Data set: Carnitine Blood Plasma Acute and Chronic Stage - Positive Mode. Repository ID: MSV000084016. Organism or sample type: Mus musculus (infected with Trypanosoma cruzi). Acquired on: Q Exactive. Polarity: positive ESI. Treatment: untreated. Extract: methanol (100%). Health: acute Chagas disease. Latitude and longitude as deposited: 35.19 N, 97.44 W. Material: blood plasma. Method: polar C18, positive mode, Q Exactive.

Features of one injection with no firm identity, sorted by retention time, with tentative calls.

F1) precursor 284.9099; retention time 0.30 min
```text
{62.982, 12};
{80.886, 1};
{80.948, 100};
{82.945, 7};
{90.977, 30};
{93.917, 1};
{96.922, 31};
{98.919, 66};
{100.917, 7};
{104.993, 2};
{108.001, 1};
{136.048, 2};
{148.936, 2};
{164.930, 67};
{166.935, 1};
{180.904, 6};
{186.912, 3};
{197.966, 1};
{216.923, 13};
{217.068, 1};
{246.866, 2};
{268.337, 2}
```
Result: Likely inorganic or metal-containing ion. (p = 0.80)

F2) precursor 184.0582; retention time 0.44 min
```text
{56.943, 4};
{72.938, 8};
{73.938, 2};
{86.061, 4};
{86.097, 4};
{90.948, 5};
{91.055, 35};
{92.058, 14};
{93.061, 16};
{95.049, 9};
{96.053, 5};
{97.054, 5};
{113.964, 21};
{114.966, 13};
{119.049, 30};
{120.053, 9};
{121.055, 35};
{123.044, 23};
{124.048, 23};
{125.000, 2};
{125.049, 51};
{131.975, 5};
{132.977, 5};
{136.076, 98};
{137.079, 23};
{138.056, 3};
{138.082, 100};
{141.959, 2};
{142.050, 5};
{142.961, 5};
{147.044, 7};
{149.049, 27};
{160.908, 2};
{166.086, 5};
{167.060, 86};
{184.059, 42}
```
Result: Tentative composition C6H11NNaO4+. This spectrum alone may not be enough to confirm it. Some main peaks are unassigned, so the spectrum may be mixed.

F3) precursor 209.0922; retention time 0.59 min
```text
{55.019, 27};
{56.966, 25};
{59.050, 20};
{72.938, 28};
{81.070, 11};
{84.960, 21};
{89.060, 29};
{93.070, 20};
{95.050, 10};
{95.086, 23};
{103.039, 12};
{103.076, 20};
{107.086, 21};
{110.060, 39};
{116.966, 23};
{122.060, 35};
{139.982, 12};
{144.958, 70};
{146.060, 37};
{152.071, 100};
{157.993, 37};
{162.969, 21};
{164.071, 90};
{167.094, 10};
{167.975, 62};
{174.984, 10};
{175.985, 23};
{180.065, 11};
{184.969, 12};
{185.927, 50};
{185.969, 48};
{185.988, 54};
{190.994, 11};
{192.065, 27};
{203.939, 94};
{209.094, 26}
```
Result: The ion is C10H13N2O3+.
